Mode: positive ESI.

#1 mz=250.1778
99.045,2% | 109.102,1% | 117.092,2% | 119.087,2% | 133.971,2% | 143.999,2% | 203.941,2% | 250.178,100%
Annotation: The ion is C13H25NNaO2+. Another ion of the same compound would help confirm this. It comes off at 4.1 min.

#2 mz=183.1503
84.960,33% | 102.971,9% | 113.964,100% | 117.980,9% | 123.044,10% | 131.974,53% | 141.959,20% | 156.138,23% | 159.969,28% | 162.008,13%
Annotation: No annotation. It comes off at 4.3 min.

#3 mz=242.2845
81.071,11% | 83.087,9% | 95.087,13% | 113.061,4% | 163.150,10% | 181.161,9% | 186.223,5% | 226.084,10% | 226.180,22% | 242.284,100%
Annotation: The ion is C16H36N+. This scan alone may not settle the call. It comes off at 4.3 min.

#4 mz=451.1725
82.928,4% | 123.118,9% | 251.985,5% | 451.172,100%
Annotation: Ion formula probably C24H28NaO7+. Another ion of the same compound would help confirm this. It comes off at 4.5 min.

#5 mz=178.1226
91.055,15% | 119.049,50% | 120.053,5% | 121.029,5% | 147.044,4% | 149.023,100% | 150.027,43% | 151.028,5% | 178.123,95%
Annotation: Ion formula probably C11H16NO+. It comes off at 4.4 min.

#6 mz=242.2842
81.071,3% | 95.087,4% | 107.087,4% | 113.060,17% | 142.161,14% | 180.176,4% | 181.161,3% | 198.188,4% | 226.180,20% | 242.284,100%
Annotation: The ion is C16H36N+. This scan alone may not settle the call. It comes off at 4.2 min.

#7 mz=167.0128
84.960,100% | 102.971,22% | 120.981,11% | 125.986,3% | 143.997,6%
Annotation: Likely inorganic or metal-containing ion. It comes off at 3.9 min.

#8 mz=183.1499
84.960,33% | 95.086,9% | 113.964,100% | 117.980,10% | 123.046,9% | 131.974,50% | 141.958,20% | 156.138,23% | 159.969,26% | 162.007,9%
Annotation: Small ions: 95.086 C7H11+. It comes off at 4.0 min.

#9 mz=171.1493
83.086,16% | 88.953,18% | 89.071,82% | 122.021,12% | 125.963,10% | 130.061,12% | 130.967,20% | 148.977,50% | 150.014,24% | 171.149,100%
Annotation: The ion is C9H19N2O+. This scan alone may not settle the call. It comes off at 4.0 min.

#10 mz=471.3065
81.070,4% (C6H9+) | 84.081,5% (C5H10N+) | 102.092,100% (C5H12NO+) | 103.095,6% | 123.117,15% (C9H15+) | 128.107,4% (C7H14NO+) | 184.170,4% (C11H22NO+) | 471.306,38% (precursor)
Annotation: Ion formula probably C24H43N2O7+. It comes off at 3.9 min.

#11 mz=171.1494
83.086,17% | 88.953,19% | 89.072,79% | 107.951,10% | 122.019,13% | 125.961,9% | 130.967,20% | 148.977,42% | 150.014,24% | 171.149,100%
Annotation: Ion formula probably C9H19N2O+. It comes off at 4.1 min.

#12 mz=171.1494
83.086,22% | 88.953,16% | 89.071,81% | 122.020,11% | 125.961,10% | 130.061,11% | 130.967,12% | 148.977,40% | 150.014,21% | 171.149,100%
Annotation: Ion C9H19N2O+, likely [M+H]+ of C9H18N2O; structure open. It comes off at 4.3 min.

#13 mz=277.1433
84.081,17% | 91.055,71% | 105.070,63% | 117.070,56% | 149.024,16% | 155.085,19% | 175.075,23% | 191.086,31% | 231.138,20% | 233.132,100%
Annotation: Precursor loses CH2O2 to 231.138. Small ions: 155.085 C12H11+, 117.070 C9H9+, 105.070 C8H9+, 91.055 C7H7+, 84.081 C5H10N+. Commonly read as 91.055 (benzyl or tropylium), 84.081 (lysine or pipecolate immonium), though other structures fit. It comes off at 4.4 min.

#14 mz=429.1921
83.050,3% | 107.087,3% | 107.912,3% | 119.086,49% (C9H11+) | 120.090,3% | 123.118,4% (C9H15+) | 133.065,100% (C9H9O+) | 134.070,15% | 235.133,3% | 279.128,3%
Annotation: Ion formula probably C24H29O7+. It comes off at 4.4 min.

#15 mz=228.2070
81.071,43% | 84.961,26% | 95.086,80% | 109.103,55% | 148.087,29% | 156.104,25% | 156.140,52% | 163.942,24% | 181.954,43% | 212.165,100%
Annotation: Ion formula probably C12H26N3O+. This spectrum alone may not be enough to confirm it. It comes off at 3.9 min.

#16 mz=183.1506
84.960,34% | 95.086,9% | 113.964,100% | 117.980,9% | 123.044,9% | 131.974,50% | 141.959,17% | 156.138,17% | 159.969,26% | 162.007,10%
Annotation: Small ions: 95.086 C7H11+. It comes off at 4.4 min.

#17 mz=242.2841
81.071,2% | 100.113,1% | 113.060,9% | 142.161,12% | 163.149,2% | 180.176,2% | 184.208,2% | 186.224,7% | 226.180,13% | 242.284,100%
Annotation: The ion is C16H36N+. It comes off at 4.1 min.

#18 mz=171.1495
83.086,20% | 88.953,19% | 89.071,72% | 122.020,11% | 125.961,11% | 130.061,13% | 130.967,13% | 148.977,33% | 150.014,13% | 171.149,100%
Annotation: Ion C9H19N2O+, likely [M+H]+ of C9H18N2O; structure open. It comes off at 4.4 min.

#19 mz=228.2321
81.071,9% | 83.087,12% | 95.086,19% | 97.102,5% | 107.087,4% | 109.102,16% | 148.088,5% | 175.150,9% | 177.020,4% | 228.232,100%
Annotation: Ion formula probably C14H30NO+. It comes off at 4.3 min.

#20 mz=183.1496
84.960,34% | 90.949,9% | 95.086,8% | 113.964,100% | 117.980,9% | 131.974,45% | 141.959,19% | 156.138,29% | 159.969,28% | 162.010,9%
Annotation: Ion formula probably C10H19N2O+. This spectrum alone may not be enough to confirm it. Some main peaks are unassigned, so the spectrum may be mixed. It comes off at 3.9 min.

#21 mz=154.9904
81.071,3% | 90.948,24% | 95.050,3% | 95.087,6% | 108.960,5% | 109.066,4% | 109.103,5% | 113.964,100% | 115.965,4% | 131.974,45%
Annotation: Reads as iron adduct ion (FeC4H7N2O+). It comes off at 4.3 min.

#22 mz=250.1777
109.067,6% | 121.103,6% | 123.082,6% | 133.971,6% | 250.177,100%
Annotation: The ion is C13H25NNaO2+. Another ion of the same compound would help confirm this. It comes off at 4.0 min.

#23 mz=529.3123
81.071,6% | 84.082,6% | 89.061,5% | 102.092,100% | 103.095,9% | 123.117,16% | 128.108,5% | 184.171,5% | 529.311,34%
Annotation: Small ions: 123.117 C9H15+, 102.092 C5H12NO+. Formula candidates: C26H45N2O9+, score 0.11. It comes off at 4.0 min.

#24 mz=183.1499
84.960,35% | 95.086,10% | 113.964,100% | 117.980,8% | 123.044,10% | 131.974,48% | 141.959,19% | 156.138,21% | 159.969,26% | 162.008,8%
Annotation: Ion formula probably C10H19N2O+. This spectrum alone may not be enough to confirm it. Some main peaks are unassigned, so the spectrum may be mixed. It comes off at 4.1 min.

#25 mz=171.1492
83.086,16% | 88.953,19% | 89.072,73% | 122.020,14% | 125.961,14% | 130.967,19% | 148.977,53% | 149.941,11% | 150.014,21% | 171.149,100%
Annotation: The ion is C9H19N2O+. This scan alone may not settle the call. It comes off at 3.9 min.

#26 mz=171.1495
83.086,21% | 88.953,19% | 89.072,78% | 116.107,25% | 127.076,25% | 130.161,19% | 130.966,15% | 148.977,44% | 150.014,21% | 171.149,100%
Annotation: Ion C9H19N2O+, likely [M+H]+ of C9H18N2O; structure open. It comes off at 4.2 min.

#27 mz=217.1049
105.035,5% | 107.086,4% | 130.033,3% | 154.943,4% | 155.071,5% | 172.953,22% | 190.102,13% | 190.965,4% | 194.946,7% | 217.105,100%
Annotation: Likely inorganic or metal-containing ion. This scan alone may not settle the call. It comes off at 4.1 min.

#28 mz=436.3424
89.061,11% | 123.118,8% | 149.023,100% (C8H5O3+) | 150.029,7% | 167.036,11% | 331.261,5% | 348.675,5%
Annotation: The ion is C26H46NO4+. Likely class: Benzene and substituted derivatives. This scan alone may not settle the call. It comes off at 3.9 min.
Chance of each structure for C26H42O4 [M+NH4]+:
  Diisononyl phthalate, CC(C)CCCCCCOC(=O)c1ccccc1C(=O)OCCCCCCC(C)C (0.09)
  Dinonyl phthalate, CCCCCCCCCOC(=O)c1ccccc1C(=O)OCCCCCCCCC (0.03)
  Di(2,6-dimethyl-4-heptyl) phthalate, CC(C)CC(CC(C)C)OC(=O)c1ccccc1C(=O)OC(CC(C)C)CC(C)C (0.03)
  none of these (0.85)

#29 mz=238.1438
109.065,4% (C7H9O+) | 136.112,4% | 137.096,3% | 178.123,100% (C11H16NO+) | 179.126,14% | 238.144,83% (precursor)
Annotation: Ion C13H20NO3+, likely [M+H]+ of C13H19NO3; structure open. It comes off at 4.1 min.

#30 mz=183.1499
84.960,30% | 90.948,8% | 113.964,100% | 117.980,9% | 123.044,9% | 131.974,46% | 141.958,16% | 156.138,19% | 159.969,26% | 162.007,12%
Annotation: Ion formula probably C10H19N2O+. This spectrum alone may not be enough to confirm it. Some main peaks are unassigned, so the spectrum may be mixed. It comes off at 4.2 min.

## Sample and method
Source given for the study: environmental samples
Mass spectrometer: Q Exactive
Study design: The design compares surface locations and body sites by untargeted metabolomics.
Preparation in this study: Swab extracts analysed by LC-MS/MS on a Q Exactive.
Run details: material: car surface swab; area: Driver
Data set: MS Human habitat Group 3
Keywords: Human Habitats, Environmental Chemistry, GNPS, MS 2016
